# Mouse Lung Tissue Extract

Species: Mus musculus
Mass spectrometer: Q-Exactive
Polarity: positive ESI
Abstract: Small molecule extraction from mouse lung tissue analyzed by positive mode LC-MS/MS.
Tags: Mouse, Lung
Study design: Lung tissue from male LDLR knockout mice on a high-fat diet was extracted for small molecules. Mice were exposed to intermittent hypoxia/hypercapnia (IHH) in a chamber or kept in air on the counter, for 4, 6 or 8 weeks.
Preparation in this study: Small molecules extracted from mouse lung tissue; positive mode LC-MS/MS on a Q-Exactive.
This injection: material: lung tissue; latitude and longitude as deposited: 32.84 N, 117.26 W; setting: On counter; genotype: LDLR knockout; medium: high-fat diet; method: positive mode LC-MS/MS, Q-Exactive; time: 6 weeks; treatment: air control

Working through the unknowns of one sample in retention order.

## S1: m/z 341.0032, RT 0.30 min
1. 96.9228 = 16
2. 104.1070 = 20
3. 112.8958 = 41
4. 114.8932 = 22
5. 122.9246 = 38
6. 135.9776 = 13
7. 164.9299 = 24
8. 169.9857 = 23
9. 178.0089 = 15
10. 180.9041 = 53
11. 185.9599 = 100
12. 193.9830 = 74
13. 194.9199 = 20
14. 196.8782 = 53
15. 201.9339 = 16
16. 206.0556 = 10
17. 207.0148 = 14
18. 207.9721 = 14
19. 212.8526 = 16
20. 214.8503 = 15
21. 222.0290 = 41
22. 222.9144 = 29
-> Likely inorganic or metal-containing ion. Estimated probability 0.80.

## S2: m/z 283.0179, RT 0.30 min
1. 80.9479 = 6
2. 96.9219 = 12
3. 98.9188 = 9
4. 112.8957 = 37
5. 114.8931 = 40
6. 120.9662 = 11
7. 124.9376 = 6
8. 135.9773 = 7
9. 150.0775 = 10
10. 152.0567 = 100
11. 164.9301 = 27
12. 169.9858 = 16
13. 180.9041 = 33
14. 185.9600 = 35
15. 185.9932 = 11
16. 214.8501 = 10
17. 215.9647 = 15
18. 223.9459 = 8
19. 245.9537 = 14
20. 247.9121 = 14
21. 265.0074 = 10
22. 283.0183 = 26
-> Mass differences fit H2O to 265.0074, C6H10O5 to 120.9662.

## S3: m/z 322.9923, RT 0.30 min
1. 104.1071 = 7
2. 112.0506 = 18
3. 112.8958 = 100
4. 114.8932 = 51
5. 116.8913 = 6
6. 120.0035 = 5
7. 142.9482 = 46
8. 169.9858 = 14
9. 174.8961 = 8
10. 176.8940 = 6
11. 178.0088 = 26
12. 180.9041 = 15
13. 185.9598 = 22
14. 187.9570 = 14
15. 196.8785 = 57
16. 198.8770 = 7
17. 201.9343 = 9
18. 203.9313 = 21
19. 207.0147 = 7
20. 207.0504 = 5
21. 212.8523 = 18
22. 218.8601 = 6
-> Likely inorganic or metal-containing ion. Estimated probability 0.80.

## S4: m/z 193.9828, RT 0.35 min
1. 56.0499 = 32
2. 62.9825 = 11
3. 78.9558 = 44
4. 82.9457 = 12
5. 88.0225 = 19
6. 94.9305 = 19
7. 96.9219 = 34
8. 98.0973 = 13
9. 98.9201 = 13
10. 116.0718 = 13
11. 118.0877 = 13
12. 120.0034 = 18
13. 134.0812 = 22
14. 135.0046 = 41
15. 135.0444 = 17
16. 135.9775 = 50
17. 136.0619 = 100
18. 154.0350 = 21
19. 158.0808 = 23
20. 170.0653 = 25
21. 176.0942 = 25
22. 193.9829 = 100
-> Unassigned.

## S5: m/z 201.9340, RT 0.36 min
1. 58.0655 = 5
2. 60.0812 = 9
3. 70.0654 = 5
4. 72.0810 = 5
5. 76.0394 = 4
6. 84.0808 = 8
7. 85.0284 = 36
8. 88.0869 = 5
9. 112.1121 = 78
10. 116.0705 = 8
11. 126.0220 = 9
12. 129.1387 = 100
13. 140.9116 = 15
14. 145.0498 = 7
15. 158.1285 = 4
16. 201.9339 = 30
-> Not annotated.

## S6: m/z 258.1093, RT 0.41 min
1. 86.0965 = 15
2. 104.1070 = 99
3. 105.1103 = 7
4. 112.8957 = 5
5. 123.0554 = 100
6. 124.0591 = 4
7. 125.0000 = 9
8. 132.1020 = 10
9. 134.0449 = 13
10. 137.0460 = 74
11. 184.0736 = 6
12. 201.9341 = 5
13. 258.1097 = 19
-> Ion formula probably C8H21NO6P+.

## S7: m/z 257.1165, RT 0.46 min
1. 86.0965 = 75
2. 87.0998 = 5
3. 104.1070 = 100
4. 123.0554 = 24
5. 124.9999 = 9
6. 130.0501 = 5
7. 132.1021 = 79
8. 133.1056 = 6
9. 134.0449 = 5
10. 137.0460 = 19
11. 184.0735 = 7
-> By mass alone: 104.1070 C5H14NO+, 86.0965 C5H12N+. Possible markers: 104.1070 (choline). Candidate ion formulas, none certain: C8H21N2O5S+ (71% of fragment height).

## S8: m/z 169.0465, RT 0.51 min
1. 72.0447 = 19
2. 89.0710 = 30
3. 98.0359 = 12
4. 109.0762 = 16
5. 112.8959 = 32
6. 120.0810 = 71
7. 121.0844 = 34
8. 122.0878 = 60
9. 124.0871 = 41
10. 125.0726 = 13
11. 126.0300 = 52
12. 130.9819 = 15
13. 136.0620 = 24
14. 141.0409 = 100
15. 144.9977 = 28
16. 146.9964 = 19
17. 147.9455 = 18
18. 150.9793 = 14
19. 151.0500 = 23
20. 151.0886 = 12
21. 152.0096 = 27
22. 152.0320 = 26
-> No annotation.

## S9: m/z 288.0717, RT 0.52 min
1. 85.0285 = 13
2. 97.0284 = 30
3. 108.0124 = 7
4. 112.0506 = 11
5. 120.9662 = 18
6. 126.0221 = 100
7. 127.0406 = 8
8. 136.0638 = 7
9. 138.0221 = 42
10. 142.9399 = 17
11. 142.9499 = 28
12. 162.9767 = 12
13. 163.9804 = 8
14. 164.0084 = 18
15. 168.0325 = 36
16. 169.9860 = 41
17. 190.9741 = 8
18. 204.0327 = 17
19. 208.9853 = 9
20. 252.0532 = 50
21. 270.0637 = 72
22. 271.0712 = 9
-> By mass alone: 85.0285 C4H5O2+.

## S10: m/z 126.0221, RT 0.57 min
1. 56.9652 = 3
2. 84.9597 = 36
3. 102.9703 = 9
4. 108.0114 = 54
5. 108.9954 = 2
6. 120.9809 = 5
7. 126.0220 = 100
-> [M+H]+ of C2H7NO3S, probably Taurine, NCCS(=O)(=O)O. Estimated probability 0.90.
Structure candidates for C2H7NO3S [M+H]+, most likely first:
  0.90 Taurine, NCCS(=O)(=O)O
  0.10 not listed
Annotated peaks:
  126.0220 C2H8NO3S+ (precursor)
  108.9954 C2H5O3S+ (loss of NH3)
  108.0114 C2H6NO2S+ (loss of H2O)

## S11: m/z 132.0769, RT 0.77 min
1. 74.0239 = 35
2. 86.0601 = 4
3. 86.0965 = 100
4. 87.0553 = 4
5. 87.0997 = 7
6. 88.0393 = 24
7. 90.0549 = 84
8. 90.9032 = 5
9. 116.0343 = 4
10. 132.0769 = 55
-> The ion is C4H10N3O2+. Class: Carboxylic acids and derivatives. Estimated probability 1.00.
Annotated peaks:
  132.0769 C4H10N3O2+ (precursor)
  90.0549 C3H8NO2+ (loss of CH2N2)
  88.0393 C3H6NO2+ (loss of CH4N2)
  87.0553 C3H7N2O+ (loss of CH3NO)
  74.0239 C2H4NO2+ (loss of C2H6N2)

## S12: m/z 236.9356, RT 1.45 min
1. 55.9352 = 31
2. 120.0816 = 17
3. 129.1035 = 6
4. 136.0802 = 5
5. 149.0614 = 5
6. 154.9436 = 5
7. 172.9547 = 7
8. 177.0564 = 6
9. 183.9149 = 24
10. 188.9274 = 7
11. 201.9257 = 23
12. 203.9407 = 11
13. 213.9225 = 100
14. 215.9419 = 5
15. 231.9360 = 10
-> Likely inorganic or metal-containing ion. Estimated probability 0.80.

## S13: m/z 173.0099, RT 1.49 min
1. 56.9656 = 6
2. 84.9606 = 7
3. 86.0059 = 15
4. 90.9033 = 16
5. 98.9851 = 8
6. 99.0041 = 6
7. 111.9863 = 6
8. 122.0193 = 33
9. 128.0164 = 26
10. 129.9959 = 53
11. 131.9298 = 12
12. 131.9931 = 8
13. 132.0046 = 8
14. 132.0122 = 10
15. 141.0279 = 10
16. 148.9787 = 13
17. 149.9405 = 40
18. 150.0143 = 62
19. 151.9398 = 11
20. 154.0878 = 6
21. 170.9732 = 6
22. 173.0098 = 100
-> The ion is C6H6NO3S+. What was isolated is the M+1 isotope of that ion.

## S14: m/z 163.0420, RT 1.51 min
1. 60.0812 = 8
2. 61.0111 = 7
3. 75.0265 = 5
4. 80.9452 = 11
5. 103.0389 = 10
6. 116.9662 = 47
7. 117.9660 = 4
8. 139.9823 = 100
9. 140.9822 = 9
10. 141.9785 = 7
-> By mass alone: 103.0389 C4H7O3+.

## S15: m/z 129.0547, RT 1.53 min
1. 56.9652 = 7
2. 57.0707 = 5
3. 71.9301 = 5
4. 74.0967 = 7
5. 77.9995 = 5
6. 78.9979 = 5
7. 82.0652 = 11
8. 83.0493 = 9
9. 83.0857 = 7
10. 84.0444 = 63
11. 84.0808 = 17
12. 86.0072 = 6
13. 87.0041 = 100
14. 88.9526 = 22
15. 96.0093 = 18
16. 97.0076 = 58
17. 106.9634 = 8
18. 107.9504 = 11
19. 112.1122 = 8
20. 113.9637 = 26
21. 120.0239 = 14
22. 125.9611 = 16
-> By mass alone: 84.0444 C4H6NO+, 57.0707 C4H9+. Possible markers: 84.0444 (glutamate or glutamine fragment).

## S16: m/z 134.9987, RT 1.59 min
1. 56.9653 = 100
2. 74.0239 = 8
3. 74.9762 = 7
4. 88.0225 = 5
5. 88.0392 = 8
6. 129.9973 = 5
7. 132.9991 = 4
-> By mass alone: 74.0239 C2H4NO2+.

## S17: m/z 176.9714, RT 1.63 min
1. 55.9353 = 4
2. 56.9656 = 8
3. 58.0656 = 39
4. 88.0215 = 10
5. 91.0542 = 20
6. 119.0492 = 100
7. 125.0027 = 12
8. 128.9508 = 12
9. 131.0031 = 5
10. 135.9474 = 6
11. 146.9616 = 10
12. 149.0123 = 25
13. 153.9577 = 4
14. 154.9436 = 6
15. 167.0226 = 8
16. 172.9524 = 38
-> Ion formula probably CH7O6P2+. The call may need more than this one scan. Much of the strong signal is not assigned to this ion.

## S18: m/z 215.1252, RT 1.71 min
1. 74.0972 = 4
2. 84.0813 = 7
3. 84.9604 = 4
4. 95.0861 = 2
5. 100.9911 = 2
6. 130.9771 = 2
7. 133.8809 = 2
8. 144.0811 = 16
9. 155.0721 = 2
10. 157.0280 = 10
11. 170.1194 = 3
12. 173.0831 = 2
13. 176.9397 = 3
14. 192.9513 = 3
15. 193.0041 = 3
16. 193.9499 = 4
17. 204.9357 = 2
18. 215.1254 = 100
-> By mass alone: 84.0813 C5H10N+. Possible markers: 84.0813 (lysine or pipecolate immonium).

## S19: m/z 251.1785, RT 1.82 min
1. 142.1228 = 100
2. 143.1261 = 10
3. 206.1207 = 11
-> Mass differences fit C2H7N to 206.1207. Candidate ion formulas, none certain: C11H27N2O2S+ (84% of fragment height). The first would be C11H26N2O2S as [M+H]+. If C11H27N2O2S+: fragment formulas: 206.1207 C9H20NO2S+, 142.1228 C8H16NO+.

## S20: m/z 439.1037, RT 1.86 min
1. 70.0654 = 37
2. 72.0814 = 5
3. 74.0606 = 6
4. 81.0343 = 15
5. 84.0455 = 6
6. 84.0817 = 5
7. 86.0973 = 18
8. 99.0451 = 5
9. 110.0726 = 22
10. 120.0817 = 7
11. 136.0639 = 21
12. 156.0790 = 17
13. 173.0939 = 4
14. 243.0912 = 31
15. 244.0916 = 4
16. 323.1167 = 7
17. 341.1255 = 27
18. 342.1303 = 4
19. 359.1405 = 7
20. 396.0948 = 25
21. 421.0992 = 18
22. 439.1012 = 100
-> C17H20N4O8P+; most likely C17H19N4O8P as [M+H]+. No structure assigned. Class: Pteridines and derivatives. Estimated probability 0.89.
Annotated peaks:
  439.1012 C17H20N4O8P+ (precursor)
  396.0948 C16H19N3O7P+ (loss of HNCO)
  341.1255 C17H17N4O4+ (loss of H3PO4)
  323.1167 C15H20N2O4P+ (loss of C2N2O4)
  173.0939 C10H11N3+•
  120.0817 C8H10N+
  99.0451 C5H7O2+
  86.0973 C5H12N+
  84.0817 C5H10N+
  84.0455 C4H6NO+
  81.0343 C5H5O+
  74.0606 C3H8NO+
  72.0814 C4H10N+
  70.0654 C4H8N+

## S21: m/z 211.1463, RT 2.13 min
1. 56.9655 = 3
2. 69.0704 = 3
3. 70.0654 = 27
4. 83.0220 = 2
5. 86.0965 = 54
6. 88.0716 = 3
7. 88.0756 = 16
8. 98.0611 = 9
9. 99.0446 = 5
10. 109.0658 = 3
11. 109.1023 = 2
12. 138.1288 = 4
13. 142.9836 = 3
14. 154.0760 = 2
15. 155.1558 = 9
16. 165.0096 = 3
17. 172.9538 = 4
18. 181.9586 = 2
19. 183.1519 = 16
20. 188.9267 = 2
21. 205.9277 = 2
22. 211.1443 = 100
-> Mass differences fit CO to 183.1519. By mass alone: 138.1288 C9H16N+, 109.0658 C7H9O+, 99.0446 C5H7O2+, 98.0611 C5H8NO+, 70.0654 C4H8N+, 69.0704 C5H9+. Possible markers: 70.0654 (proline immonium).

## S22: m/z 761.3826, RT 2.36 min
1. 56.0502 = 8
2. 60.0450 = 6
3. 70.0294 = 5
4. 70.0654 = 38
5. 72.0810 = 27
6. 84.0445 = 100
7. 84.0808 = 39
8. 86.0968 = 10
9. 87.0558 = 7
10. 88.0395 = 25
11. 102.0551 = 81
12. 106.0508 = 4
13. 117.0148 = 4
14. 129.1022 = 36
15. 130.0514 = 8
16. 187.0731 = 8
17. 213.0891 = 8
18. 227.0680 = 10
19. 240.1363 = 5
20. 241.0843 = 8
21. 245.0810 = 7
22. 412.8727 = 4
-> By mass alone: 102.0551 C4H8NO2+, 88.0395 C3H6NO2+, 87.0558 C3H7N2O+, 86.0968 C5H12N+, 84.0808 C5H10N+, 84.0445 C4H6NO+, 72.0810 C4H10N+, 70.0654 C4H8N+, 60.0450 C2H6NO+, 56.0502 C3H6N+. Possible markers: 84.0808 (lysine or pipecolate immonium), 84.0445 (glutamate or glutamine fragment), 70.0654 (proline immonium).
